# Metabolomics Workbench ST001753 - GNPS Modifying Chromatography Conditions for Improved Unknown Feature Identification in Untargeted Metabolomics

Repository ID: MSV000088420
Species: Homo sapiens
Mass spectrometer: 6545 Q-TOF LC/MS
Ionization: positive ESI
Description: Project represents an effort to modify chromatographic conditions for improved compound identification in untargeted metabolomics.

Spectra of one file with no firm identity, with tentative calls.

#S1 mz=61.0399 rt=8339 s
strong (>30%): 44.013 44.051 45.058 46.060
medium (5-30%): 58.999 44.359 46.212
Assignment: Tentative composition CH5N2O+.

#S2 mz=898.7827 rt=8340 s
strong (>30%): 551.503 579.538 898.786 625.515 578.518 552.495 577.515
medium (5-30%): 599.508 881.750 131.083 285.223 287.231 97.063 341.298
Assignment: The ion is C57H104NO6+.

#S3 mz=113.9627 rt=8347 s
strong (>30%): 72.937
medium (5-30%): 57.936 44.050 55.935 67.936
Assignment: Likely inorganic or metal-containing ion.

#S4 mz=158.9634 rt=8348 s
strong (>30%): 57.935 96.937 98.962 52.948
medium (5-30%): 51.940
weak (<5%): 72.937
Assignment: Likely inorganic or metal-containing ion.

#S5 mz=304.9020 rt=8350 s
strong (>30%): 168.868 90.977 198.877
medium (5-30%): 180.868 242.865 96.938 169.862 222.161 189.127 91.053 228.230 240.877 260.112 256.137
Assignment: Likely inorganic or metal-containing ion.

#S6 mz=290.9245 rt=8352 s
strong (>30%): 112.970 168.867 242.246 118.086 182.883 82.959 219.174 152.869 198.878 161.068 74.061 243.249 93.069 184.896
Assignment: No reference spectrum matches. No confident formula.

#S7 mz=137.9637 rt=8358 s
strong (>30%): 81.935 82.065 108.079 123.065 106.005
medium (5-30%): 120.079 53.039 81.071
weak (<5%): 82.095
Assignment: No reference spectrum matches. No confident formula.

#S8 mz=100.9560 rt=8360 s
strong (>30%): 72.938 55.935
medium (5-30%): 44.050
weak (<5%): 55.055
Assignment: Likely inorganic or metal-containing ion.

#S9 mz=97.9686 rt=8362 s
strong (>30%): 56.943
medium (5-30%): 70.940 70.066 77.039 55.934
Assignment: Likely inorganic or metal-containing ion.

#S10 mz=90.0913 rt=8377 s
strong (>30%): 72.937 44.050 [C2H6N+] 70.065 45.034 [C2H5O+]
medium (5-30%): 72.081 [C4H10N+] 46.065 [C2H8N+] 42.033 [C2H4N+] 45.980 61.928
weak (<5%): 71.929
Assignment: Likely formula C4H11NO ([M+H]+, ion C4H12NO+). Likely class: Organonitrogen compounds.
Ranked candidates for C4H11NO [M+H]+: 2-(ethylamino)ethanol, CCNCCO: 34% | Dimethylethanolamine, CN(C)CCO: 19% | other: 47%

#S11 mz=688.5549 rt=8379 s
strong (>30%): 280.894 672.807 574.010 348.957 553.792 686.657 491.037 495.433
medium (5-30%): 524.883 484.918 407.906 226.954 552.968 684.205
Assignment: Likely inorganic or metal-containing ion.

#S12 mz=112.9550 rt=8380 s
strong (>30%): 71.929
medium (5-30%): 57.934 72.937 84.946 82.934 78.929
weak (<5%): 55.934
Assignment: Likely inorganic or metal-containing ion.

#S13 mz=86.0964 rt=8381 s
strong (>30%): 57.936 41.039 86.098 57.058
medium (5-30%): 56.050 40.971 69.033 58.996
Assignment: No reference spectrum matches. No confident formula. Losses from the precursor: C2H7N to 41.039. By mass alone: 56.050 C3H6N+, 41.039 C3H5+.

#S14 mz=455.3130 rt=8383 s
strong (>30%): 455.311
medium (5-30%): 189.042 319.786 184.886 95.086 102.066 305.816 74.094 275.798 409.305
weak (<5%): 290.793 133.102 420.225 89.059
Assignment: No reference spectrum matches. No confident formula. By mass alone: 102.066 C3H8N3O+, 95.086 C7H11+.

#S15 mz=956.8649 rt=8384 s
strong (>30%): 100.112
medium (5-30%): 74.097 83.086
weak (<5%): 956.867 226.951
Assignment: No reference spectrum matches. No confident formula. By mass alone: 100.112 C6H14N+, 83.086 C6H11+, 74.097 C4H12N+.
